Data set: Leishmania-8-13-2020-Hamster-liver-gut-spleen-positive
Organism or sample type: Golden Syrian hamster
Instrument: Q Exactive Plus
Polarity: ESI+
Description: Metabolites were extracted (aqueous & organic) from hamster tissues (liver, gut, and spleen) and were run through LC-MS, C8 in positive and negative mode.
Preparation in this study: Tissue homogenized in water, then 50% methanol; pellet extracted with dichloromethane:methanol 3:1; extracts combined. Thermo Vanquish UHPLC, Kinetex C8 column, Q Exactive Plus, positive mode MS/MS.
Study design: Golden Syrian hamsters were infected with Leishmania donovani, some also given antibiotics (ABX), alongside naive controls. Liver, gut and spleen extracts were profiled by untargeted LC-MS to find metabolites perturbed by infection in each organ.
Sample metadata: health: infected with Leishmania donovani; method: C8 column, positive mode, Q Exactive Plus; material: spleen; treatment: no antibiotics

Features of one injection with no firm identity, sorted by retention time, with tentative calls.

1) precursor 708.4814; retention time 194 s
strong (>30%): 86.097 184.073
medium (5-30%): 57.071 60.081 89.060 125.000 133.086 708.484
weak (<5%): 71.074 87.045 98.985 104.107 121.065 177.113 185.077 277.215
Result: Best ion formula, uncertain: C36H71NO10P+. This scan alone may not settle the call. Estimated probability 0.77.
Peak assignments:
- 708.484: C36H71NO10P+ precursor
- 184.073: C5H15NO4P+
- 125.000: C2H6O4P+
- 86.097: C5H12N+
- 60.081: C3H10N+
- 57.071: C4H9+

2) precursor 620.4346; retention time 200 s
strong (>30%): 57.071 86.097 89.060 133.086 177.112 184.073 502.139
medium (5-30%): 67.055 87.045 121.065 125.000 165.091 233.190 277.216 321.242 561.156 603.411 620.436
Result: Losses from the precursor: NH3 to 603.411. By mass alone: 89.060 C4H9O2+, 87.045 C4H7O2+, 86.097 C5H12N+, 67.055 C5H7+, 57.071 C4H9+. Possible markers: 89.060 (polyethylene glycol unit). Formula: undetermined. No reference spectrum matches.

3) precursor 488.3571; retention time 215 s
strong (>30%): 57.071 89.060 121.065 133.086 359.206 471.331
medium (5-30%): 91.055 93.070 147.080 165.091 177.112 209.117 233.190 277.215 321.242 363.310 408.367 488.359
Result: [M+NH4]+ of C26H46O7, probably CC(C)(C)CC(C)(C)c1ccc(OCCOCCOCCOCCOCCOCCO)cc1. Class: Benzene and substituted derivatives. Estimated probability 0.78.
Peak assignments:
- 488.359: C26H50NO7+ precursor
- 471.331: C26H47O7+ (NH3 lost)
- 363.310: C20H43O5+
- 359.206: C18H31O7+ (*c1ccc(OCCOCCOCCOCCOCCOCCO)cc1)
- 233.190: C16H25O+ (*CCOc1ccc(C(C)(C)CC(C)(C)C)cc1)
- 209.117: C12H17O3+
- 165.091: C10H13O2+
- 147.080: C10H11O+
- 121.065: C8H9O+
- 93.070: C7H9+
- 91.055: C7H7+
- 57.071: C4H9+ (*C(C)(C)C)
Chance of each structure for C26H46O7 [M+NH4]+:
- CC(C)(C)CC(C)(C)c1ccc(OCCOCCOCCOCCOCCOCCO)cc1 (78%)
- something else (22%)

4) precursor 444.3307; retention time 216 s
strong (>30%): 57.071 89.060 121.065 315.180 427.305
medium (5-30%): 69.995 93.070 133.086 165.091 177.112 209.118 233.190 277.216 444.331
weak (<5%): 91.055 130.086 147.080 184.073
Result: [M+NH4]+ of C24H42O6, probably CC(C)(C)CC(C)(C)c1ccc(OCCOCCOCCOCCOCCO)cc1. Class: Benzene and substituted derivatives. Estimated probability 0.76.
Peak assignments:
- 444.331: C24H46NO6+ precursor
- 427.305: C24H43O6+ (NH3 lost)
- 315.180: C16H27O6+ (*c1ccc(OCCOCCOCCOCCOCCO)cc1)
- 233.190: C16H25O+ (*CCOc1ccc(C(C)(C)CC(C)(C)C)cc1)
- 209.118: C12H17O3+
- 165.091: C10H13O2+
- 147.080: C10H11O+
- 121.065: C8H9O+
- 93.070: C7H9+
- 91.055: C7H7+
- 57.071: C4H9+ (*C(C)(C)C)
Chance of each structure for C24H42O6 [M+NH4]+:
- CC(C)(C)CC(C)(C)c1ccc(OCCOCCOCCOCCOCCO)cc1 (76%)
- something else (24%)

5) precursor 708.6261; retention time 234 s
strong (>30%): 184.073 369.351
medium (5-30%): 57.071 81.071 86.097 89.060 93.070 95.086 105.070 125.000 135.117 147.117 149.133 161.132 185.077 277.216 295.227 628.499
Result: By mass alone: 161.132 C12H17+, 149.133 C11H17+, 147.117 C11H15+, 135.117 C10H15+, 105.070 C8H9+, 95.086 C7H11+, 93.070 C7H9+, 89.060 C4H9O2+, 86.097 C5H12N+, 81.071 C6H9+, 57.071 C4H9+. Formula: undetermined. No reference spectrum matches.

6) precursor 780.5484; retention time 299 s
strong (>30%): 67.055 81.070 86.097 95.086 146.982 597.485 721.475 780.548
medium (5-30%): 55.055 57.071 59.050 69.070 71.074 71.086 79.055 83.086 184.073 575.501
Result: C42H80NNaO8P+; most likely C42H80NO8P as [M+Na]+. No structure assigned. Class: Glycerophospholipids. Estimated probability 0.89.
Peak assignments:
- 780.548: C42H80NNaO8P+ precursor
- 575.501: C35H68NaO4+
- 184.073: C9H12O4+•
- 146.982: C2H5NaO4P+
- 95.086: C7H11+
- 86.097: C5H12N+
- 83.086: C6H11+
- 81.070: C6H9+
- 79.055: C6H7+
- 71.086: C5H11+
- 69.070: C5H9+
- 67.055: C5H7+
- 59.050: C3H7O+
- 57.071: C4H9+
- 55.055: C4H7+

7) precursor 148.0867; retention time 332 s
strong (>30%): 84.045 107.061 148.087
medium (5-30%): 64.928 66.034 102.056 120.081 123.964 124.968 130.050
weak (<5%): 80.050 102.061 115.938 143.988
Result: The ion is C8H10N3+.

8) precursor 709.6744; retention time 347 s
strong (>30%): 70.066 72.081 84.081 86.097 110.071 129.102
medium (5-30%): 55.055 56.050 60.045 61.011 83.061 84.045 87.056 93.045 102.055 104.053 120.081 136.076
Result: By mass alone: 120.081 C8H10N+, 110.071 C5H8N3+, 102.055 C4H8NO2+, 93.045 C5H5N2+, 87.056 C3H7N2O+, 86.097 C5H12N+, 84.081 C5H10N+, 84.045 C4H6NO+, 83.061 C4H7N2+, 72.081 C4H10N+, 70.066 C4H8N+, 60.045 C2H6NO+, 56.050 C3H6N+, 55.055 C4H7+. Possible markers: 120.081 (phenylalanine immonium), 110.071 (histidine immonium), 86.097 (leucine or isoleucine immonium). Formula: undetermined. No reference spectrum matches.

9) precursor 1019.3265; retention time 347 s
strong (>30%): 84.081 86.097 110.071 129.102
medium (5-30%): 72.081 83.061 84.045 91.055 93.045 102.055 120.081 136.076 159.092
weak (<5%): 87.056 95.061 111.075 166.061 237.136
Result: By mass alone: 159.092 C10H11N2+, 120.081 C8H10N+, 110.071 C5H8N3+, 102.055 C4H8NO2+, 93.045 C5H5N2+, 91.055 C7H7+, 86.097 C5H12N+, 84.081 C5H10N+, 84.045 C4H6NO+, 83.061 C4H7N2+, 72.081 C4H10N+. Possible markers: 120.081 (phenylalanine immonium), 110.071 (histidine immonium), 86.097 (leucine or isoleucine immonium). Formula: undetermined. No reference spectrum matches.

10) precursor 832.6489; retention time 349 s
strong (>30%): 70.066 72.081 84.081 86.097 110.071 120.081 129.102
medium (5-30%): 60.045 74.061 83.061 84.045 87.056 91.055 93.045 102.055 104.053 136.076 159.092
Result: By mass alone: 159.092 C10H11N2+, 120.081 C8H10N+, 110.071 C5H8N3+, 102.055 C4H8NO2+, 93.045 C5H5N2+, 91.055 C7H7+, 87.056 C3H7N2O+, 86.097 C5H12N+, 84.081 C5H10N+, 84.045 C4H6NO+, 83.061 C4H7N2+, 74.061 C3H8NO+, 72.081 C4H10N+, 70.066 C4H8N+, 60.045 C2H6NO+. Possible markers: 120.081 (phenylalanine immonium), 110.071 (histidine immonium), 84.081 (lysine or pipecolate immonium). Formula: undetermined. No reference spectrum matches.

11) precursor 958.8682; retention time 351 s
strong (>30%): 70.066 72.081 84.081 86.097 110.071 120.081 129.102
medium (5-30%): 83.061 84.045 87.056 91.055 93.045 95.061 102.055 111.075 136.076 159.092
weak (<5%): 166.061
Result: By mass alone: 159.092 C10H11N2+, 120.081 C8H10N+, 110.071 C5H8N3+, 102.055 C4H8NO2+, 95.061 C5H7N2+, 93.045 C5H5N2+, 91.055 C7H7+, 87.056 C3H7N2O+, 86.097 C5H12N+, 84.081 C5H10N+, 84.045 C4H6NO+, 83.061 C4H7N2+, 72.081 C4H10N+, 70.066 C4H8N+. Possible markers: 120.081 (phenylalanine immonium), 110.071 (histidine immonium), 86.097 (leucine or isoleucine immonium). Formula: undetermined. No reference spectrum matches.

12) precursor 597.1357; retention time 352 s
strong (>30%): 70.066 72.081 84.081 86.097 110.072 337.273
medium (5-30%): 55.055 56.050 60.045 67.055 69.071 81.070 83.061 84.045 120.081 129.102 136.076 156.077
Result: By mass alone: 156.077 C6H10N3O2+, 120.081 C8H10N+, 110.072 C5H8N3+, 86.097 C5H12N+, 84.081 C5H10N+, 84.045 C4H6NO+, 83.061 C4H7N2+, 81.070 C6H9+, 72.081 C4H10N+, 70.066 C4H8N+, 69.071 C5H9+, 67.055 C5H7+, 60.045 C2H6NO+, 56.050 C3H6N+, 55.055 C4H7+. Possible markers: 120.081 (phenylalanine immonium), 110.072 (histidine immonium), 86.097 (leucine or isoleucine immonium). Formula: undetermined. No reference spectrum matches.

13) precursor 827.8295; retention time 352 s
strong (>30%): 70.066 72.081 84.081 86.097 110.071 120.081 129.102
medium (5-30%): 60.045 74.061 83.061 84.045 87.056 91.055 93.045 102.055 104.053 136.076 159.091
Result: By mass alone: 159.091 C10H11N2+, 120.081 C8H10N+, 110.071 C5H8N3+, 102.055 C4H8NO2+, 93.045 C5H5N2+, 91.055 C7H7+, 87.056 C3H7N2O+, 86.097 C5H12N+, 84.081 C5H10N+, 84.045 C4H6NO+, 83.061 C4H7N2+, 74.061 C3H8NO+, 72.081 C4H10N+, 70.066 C4H8N+, 60.045 C2H6NO+. Possible markers: 120.081 (phenylalanine immonium), 110.071 (histidine immonium), 84.081 (lysine or pipecolate immonium). Formula: undetermined. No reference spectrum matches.

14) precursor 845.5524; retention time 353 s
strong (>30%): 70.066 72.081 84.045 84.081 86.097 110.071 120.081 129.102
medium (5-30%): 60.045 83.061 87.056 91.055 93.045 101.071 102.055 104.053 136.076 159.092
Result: By mass alone: 159.092 C10H11N2+, 120.081 C8H10N+, 110.071 C5H8N3+, 102.055 C4H8NO2+, 101.071 C4H9N2O+, 93.045 C5H5N2+, 91.055 C7H7+, 87.056 C3H7N2O+, 86.097 C5H12N+, 84.081 C5H10N+, 84.045 C4H6NO+, 83.061 C4H7N2+, 72.081 C4H10N+, 70.066 C4H8N+, 60.045 C2H6NO+. Possible markers: 120.081 (phenylalanine immonium), 110.071 (histidine immonium), 86.097 (leucine or isoleucine immonium). Formula: undetermined. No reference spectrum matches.

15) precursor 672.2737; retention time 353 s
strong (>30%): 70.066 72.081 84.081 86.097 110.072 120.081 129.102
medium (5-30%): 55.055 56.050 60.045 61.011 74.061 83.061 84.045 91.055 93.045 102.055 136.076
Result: By mass alone: 120.081 C8H10N+, 110.072 C5H8N3+, 102.055 C4H8NO2+, 93.045 C5H5N2+, 91.055 C7H7+, 86.097 C5H12N+, 84.081 C5H10N+, 84.045 C4H6NO+, 83.061 C4H7N2+, 74.061 C3H8NO+, 72.081 C4H10N+, 70.066 C4H8N+, 60.045 C2H6NO+, 56.050 C3H6N+, 55.055 C4H7+. Possible markers: 120.081 (phenylalanine immonium), 110.072 (histidine immonium), 86.097 (leucine or isoleucine immonium). Formula: undetermined. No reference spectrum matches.
